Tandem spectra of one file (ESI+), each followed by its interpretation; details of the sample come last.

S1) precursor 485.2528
70.0654/100 C4H8N+
86.0966/50 C5H12N+
72.0811/48 C4H10N+
116.0705/45 C5H10NO2+
485.2555/44 C24H33N6O5+ precursor
84.0809/39 C5H10N+
191.0483/28
120.0809/28 C8H10N+
146.0270/24
84.0444/22 C4H6NO+
112.0869/20 C5H10N3+
173.1281/18 C8H17N2O2+
114.0663/17 C4H8N3O+
110.0716/15 C5H8N3+
322.1871/10 C15H24N5O3+
259.1553/10
102.0547/9 C4H8NO2+
157.1093/8 C6H13N4O+
87.0554/8 C3H7N2O+
136.0755/8 C8H10NO+
201.1231/8 C9H17N2O3+
60.0559/7
Interpretation: Tentatively Arg-Phe-Tyr, NC(N)=NCCCC(N)C(=O)NC(Cc1ccccc1)C(=O)NC(Cc1ccc(O)cc1)C(=O)O or a related isomer (C24H32N6O5, [M+H]+). Likely class: Polypeptides. Estimated probability 0.53. Observed at 1.7 min.
Chance of each structure for C24H32N6O5 [M+H]+: 0.53 Arg-Phe-Tyr, NC(N)=NCCCC(N)C(=O)NC(Cc1ccccc1)C(=O)NC(Cc1ccc(O)cc1)C(=O)O; 0.47 something else

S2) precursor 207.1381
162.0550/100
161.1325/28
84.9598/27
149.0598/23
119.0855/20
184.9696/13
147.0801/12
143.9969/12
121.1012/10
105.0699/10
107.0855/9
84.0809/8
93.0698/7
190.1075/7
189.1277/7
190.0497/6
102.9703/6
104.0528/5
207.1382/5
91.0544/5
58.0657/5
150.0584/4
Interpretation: Tentative composition C13H19O2+. Much of the strong signal is not assigned to this ion. Observed at 1.7 min.

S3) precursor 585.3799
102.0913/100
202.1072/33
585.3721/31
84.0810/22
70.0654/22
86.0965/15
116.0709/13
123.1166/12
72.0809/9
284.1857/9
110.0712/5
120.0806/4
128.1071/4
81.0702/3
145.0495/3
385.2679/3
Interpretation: By mass alone: 123.1166 C9H15+, 116.0709 C5H10NO2+, 86.0965 C5H12N+, 84.0810 C5H10N+, 72.0809 C4H10N+, 70.0654 C4H8N+. No formula scored well. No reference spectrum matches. Observed at 1.8 min.

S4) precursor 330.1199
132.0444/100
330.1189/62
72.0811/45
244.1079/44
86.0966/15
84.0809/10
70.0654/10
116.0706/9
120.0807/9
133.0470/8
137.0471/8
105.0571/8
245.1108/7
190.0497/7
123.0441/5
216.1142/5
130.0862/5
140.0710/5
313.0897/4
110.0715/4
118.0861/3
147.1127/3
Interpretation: By mass alone: 120.0807 C8H10N+, 116.0706 C5H10NO2+, 86.0966 C5H12N+, 84.0809 C5H10N+, 72.0811 C4H10N+, 70.0654 C4H8N+. No formula scored well. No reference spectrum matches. Observed at 1.8 min.

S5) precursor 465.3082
70.0654/100 C4H8N+
100.0757/88 C5H10NO+
465.3089/80 C24H41N4O5+ precursor
72.0810/49 C4H10N+
86.0966/48 C5H12N+
116.0706/46 C5H10NO2+
120.0810/46 C8H10N+
130.0861/43 C6H12NO2+
84.0808/36 C5H10N+
171.1490/31 C9H19N2O+
84.0447/30 C4H6NO+
130.0498/26 C5H8NO3+
147.0764/19 C5H11N2O3+
129.1022/19 C6H13N2O+
110.0712/17 C5H8N3+
219.1502/15 C13H19N2O+
102.0549/8 C4H8NO2+
226.1186/8 C10H16N3O3+
128.0705/7 C6H10NO2+
136.0757/7 C8H10NO+
372.1913/7
112.0759/7 C6H10NO+
Interpretation: Tentative composition C24H41N4O5+. A better scan would help confirm this. Estimated probability 0.73. Observed at 1.7 min.

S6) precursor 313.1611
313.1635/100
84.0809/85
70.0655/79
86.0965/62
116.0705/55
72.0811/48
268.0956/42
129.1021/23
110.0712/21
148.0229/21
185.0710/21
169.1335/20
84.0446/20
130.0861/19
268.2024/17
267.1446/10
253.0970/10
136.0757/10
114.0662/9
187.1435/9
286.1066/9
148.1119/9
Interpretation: By mass alone: 148.1119 C10H14N+, 116.0705 C5H10NO2+, 86.0965 C5H12N+, 84.0809 C5H10N+, 84.0446 C4H6NO+, 72.0811 C4H10N+, 70.0655 C4H8N+. No formula scored well. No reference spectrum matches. Observed at 1.7 min.

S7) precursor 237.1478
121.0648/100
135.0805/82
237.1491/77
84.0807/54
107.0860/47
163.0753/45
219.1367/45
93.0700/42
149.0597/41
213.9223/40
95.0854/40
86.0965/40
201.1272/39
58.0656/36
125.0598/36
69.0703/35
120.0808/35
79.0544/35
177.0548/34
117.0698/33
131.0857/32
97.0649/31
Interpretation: Precursor loses H2O to 219.1367, 2 H2O to 201.1272. By mass alone: 131.0857 C10H11+, 117.0698 C9H9+, 107.0860 C8H11+, 95.0854 C7H11+, 93.0700 C7H9+, 86.0965 C5H12N+, 84.0807 C5H10N+, 79.0544 C6H7+, 69.0703 C5H9+, 58.0656 C3H8N+. No formula scored well. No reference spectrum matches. Observed at 1.9 min.

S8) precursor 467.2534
467.2516/100 C22H35N4O7+ precursor
70.0655/47 C4H8N+
86.0966/45 C5H12N+
84.0809/41 C5H10N+
116.0707/26 C5H10NO2+
72.0810/25 C4H10N+
362.2085/23 C19H28N3O4+
118.0862/18 C5H12NO2+
84.0444/16 C4H6NO+
120.0808/16 C8H10N+
110.0711/16 C5H8N3+
136.0754/13 C8H10NO+
191.1192/10 C11H15N2O+
129.1020/6 C6H13N2O+
201.1236/6 C9H17N2O3+
126.0548/5 C6H8NO2+
60.0449/5 C2H6NO+
166.0854/5 C9H12NO2+
318.2177/4 C18H28N3O2+
140.0684/4
425.2382/4 C20H33N4O6+ (C2H2O lost)
130.0499/4 C5H8NO3+
Interpretation: Tentative composition C22H35N4O7+. This ion alone may not settle the call. Estimated probability 0.57. Observed at 1.8 min.

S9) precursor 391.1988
149.0234/100 C8H5O3+
70.0655/44 C4H8N+
173.0920/43 C7H13N2O3+
86.0965/35 C5H12N+
116.0706/26 C5H10NO2+
84.0809/25 C5H10N+
72.0811/17 C4H10N+
120.0808/17 C8H10N+
130.0863/17 C6H12NO2+
71.0860/14 C5H11+
84.0445/14 C4H6NO+
167.0336/11 C8H7O4+
102.0549/8 C4H8NO2+
150.0270/8
129.1026/8 C6H13N2O+
136.0757/7 C8H10NO+
57.0704/7 C4H9+
110.0712/7 C5H8N3+
311.1955/6
104.0527/6
255.1334/6 C12H19N2O4+
132.1021/5 C6H14NO2+
Interpretation: Tentatively Pro-Gln-Phe, NC(=O)CCC(NC(=O)C1CCCN1)C(=O)NC(Cc1ccccc1)C(=O)O or a related isomer (C19H26N4O5, [M+H]+). A better scan would help confirm this. Estimated probability 0.67. Observed at 1.7 min.
Chance of each structure for C19H26N4O5 [M+H]+: 0.67 Pro-Gln-Phe, NC(=O)CCC(NC(=O)C1CCCN1)C(=O)NC(Cc1ccccc1)C(=O)O; 0.33 something else

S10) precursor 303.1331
143.1179/100
285.1229/89 C16H17N2O3+ (H2O lost)
72.0811/88 C4H10N+
86.0965/85 C5H12N+
303.1335/81 C16H19N2O4+ precursor
195.0916/67 C13H11N2+
157.1336/42
171.1128/38 C8H15N2O2+
106.0651/31 C7H8N+
84.0809/20 C5H10N+
185.1286/19
286.1269/17
258.1330/17
70.0654/16 C4H8N+
120.0808/13 C8H10N+
132.1015/13 C6H14NO2+
144.1216/12
114.0916/12 C6H12NO+
194.1172/11 C11H16NO2+
144.1025/10 C7H14NO2+
196.0950/9
207.0913/9 C14H11N2+ (C2H8O4 lost)
Interpretation: C16H19N2O4+; most likely C16H18N2O4 as [M+H]+. No structure assigned. A better scan would help confirm this. Estimated probability 0.71. Observed at 1.8 min.

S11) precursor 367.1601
281.1491/100 C14H21N2O4+ (C2H2N2O2 lost)
350.1348/28 C16H20N3O6+ (NH3 lost)
182.0810/21 C9H12NO3+
147.0916/20 C9H11N2+
282.1524/17
86.0965/12 C5H12N+
84.0809/10 C5H10N+
120.0807/8 C8H10N+
70.0654/7 C4H8N+
351.1371/5
72.0811/5 C4H10N+
324.1554/5 C15H22N3O5+ (HNCO lost)
168.0657/4 C8H10NO3+
116.0706/4
349.1369/4
130.0862/3
Interpretation: Tentative composition C16H23N4O6+. A better scan would help confirm this. Estimated probability 0.76. Observed at 1.8 min.

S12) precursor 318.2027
159.1128/100 C7H15N2O2+
173.1285/70 C8H17N2O2+
86.0965/53 C5H12N+
72.0811/33 C4H10N+
187.1076/20 C8H15N2O3+
84.0809/19 C5H10N+
201.1231/18 C9H17N2O3+
70.0655/15 C4H8N+
87.0554/13 C3H7N2O+
60.0448/9 C2H6NO+
116.0705/9 C5H10NO2+
114.0914/8 C6H12NO+
120.0809/8 C8H10N+
130.0862/7 C6H12NO2+
160.1164/7
174.1323/7
102.0914/6 C5H12NO+
132.1019/6 C6H14NO2+
136.0760/6 C8H10NO+
148.0037/6
84.0446/5 C4H6NO+
130.0496/5 C5H8NO3+
Interpretation: Tentatively Ser-Val-Leu, CC(C)CC(NC(=O)C(NC(=O)C(N)CO)C(C)C)C(=O)O or a related isomer (C14H27N3O5, [M+H]+). Likely class: Carboxylic acids and derivatives. Estimated probability 0.51. Observed at 1.8 min.
Chance of each structure for C14H27N3O5 [M+H]+: 0.20 Ser-Val-Ile, CCC(C)C(NC(=O)C(NC(=O)C(N)CO)C(C)C)C(=O)O; 0.15 Ser-Val-Leu, CC(C)CC(NC(=O)C(NC(=O)C(N)CO)C(C)C)C(=O)O; 0.07 Ser-Leu-Val, CC(C)CC(NC(=O)C(N)CO)C(=O)NC(C(=O)O)C(C)C; 0.58 something else

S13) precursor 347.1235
347.1240/100 C17H19N2O6+ precursor
329.1128/87 C17H17N2O5+ (H2O lost)
311.1021/47 C17H15N2O4+ (2 H2O lost)
330.1173/35
301.1176/33 C16H17N2O4+ (CH2O2 lost)
211.0865/30 C13H11N2O+
293.0915/28 C17H13N2O3+ (3 H2O lost)
239.0814/26 C14H11N2O2+
86.0965/17 C5H12N+
283.1068/12 C16H15N2O3+ (CH2O2 + H2O lost)
70.0655/12 C4H8N+
84.0809/12 C5H10N+
312.1053/10
72.0811/10 C4H10N+
265.0969/8 C16H13N2O2+ (CH6O4 lost)
195.0916/8 C13H11N2+
275.0813/7 C17H11N2O2+ (H8O4 lost)
302.1207/7
247.0856/5 C16H11N2O+
294.0945/5
132.0443/5 C8H6NO+
116.0705/5 C5H10NO2+
Interpretation: Tentative composition C17H19N2O6+. Estimated probability 0.69. Observed at 1.8 min.
Chance of each structure for C17H18N2O6 [M+H]+: 0.11 O=C(O)c1cc2c([nH]c3ccccc32)c(C(O)CC(O)C(O)CO)n1 (in silico); 0.89 something else

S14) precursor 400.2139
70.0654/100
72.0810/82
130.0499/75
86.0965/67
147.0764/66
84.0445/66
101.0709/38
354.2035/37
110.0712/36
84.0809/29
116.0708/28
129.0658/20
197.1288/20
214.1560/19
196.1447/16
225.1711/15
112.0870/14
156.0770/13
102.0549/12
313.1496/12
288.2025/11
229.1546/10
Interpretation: By mass alone: 130.0499 C5H8NO3+, 116.0708 C5H10NO2+, 102.0549 C4H8NO2+, 101.0709 C4H9N2O+, 86.0965 C5H12N+, 84.0809 C5H10N+, 84.0445 C4H6NO+, 72.0810 C4H10N+, 70.0654 C4H8N+. No formula scored well. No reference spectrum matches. Observed at 1.7 min.

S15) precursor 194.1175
194.1174/100 C11H16NO2+ precursor
135.0440/56 C8H7O2+ (C3H9N lost)
58.0656/17 C3H8N+
123.0915/8
177.0543/6
136.0475/5
170.9734/4
59.0497/3 C3H7O+
133.1013/3 C10H13+ (CH3NO2 lost)
153.0546/3
107.0491/3 C7H7O+ (C4H9NO lost)
84.0809/3 C5H10N+
145.0284/3
137.1073/3
70.0655/2
149.0598/2
Interpretation: C11H16NO2+; most likely C11H15NO2 as [M+H]+. No structure assigned. Estimated probability 0.87. Observed at 1.7 min.

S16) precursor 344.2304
89.0598/100 C4H9O2+
133.0859/68 C6H13O3+
72.0811/67
86.0965/50
116.0706/39
310.0731/33
133.0318/31
327.2008/31 C14H31O8+ (NH3 lost)
268.0637/30
84.0808/29
70.0655/29
177.1131/16 C8H17O4+
285.0909/16
240.0688/15
120.0806/14
214.1194/12
242.0851/12
201.1230/11
292.0627/11
267.0793/8
84.0445/8
136.0758/8
Interpretation: Tentative composition C14H34NO8+. Estimated probability 0.57. Observed at 1.8 min.

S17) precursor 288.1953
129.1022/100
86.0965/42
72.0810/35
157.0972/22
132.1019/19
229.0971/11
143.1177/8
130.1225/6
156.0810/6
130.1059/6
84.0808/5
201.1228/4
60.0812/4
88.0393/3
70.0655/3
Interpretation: By mass alone: 156.0810 C11H10N+, 86.0965 C5H12N+, 84.0808 C5H10N+, 72.0810 C4H10N+. No formula scored well. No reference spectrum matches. Observed at 1.8 min.

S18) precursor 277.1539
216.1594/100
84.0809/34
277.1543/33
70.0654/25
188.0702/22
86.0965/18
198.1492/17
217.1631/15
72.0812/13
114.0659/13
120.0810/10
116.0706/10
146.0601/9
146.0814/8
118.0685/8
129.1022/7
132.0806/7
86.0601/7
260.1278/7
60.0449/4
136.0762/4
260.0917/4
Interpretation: Tentative composition C15H21N2O3+. Observed at 1.8 min.

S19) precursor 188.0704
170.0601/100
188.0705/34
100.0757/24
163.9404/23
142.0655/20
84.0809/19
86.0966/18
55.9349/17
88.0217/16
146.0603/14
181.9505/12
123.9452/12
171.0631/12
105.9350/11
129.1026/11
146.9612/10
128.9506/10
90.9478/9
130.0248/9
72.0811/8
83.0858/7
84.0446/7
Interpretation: The ion is C11H10NO2+. Possibly formed in the source. Observed at 1.7 min.

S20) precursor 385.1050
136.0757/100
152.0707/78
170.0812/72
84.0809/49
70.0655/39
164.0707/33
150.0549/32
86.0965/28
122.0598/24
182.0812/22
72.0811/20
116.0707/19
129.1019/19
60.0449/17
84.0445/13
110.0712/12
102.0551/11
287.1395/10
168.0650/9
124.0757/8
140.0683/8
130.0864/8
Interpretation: By mass alone: 116.0707 C5H10NO2+, 102.0551 C4H8NO2+, 86.0965 C5H12N+, 84.0809 C5H10N+, 84.0445 C4H6NO+, 72.0811 C4H10N+, 70.0655 C4H8N+, 60.0449 C2H6NO+. Candidate ion formulas, none certain: C16H21N2O7S+ 0.10. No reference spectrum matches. Observed at 1.8 min.

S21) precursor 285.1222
285.1230/100 C14H18N2NaO3+ precursor
116.0706/57 C5H10NO2+
70.0655/19 C4H8N+
86.0966/18 C5H12N+
143.1181/16 C7H15N2O+
84.0809/14 C5H10N+
72.0811/10 C4H10N+
188.0681/7 C9H11NNaO2+ (C5H7NO lost)
114.0915/7 C6H12NO+
267.1127/5
110.0711/4
84.0443/4 C4H6NO+
238.0702/3
130.0861/2
114.0660/2
Interpretation: Tentative composition C14H18N2NaO3+. Likely class: Carboxylic acids and derivatives. Estimated probability 0.80. Observed at 1.7 min.

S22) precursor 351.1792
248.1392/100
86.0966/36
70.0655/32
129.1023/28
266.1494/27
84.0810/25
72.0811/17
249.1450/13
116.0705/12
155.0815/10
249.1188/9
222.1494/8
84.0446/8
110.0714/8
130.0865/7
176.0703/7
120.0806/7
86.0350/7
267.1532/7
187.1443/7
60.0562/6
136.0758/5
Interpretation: By mass alone: 120.0806 C8H10N+, 116.0705 C5H10NO2+, 86.0966 C5H12N+, 84.0810 C5H10N+, 84.0446 C4H6NO+, 72.0811 C4H10N+, 70.0655 C4H8N+. No formula scored well. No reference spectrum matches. Observed at 1.7 min.

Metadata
Species: Mus musculus
Instrument: Q Exactive
Study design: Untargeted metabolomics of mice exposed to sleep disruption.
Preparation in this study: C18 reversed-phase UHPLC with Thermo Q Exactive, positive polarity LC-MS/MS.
Strain: C57BL/6N
Method: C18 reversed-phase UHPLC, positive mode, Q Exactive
Treatment: sleep disruption (group not specified)
Title: ONR MouseStudy
Tags: Sleep disruption
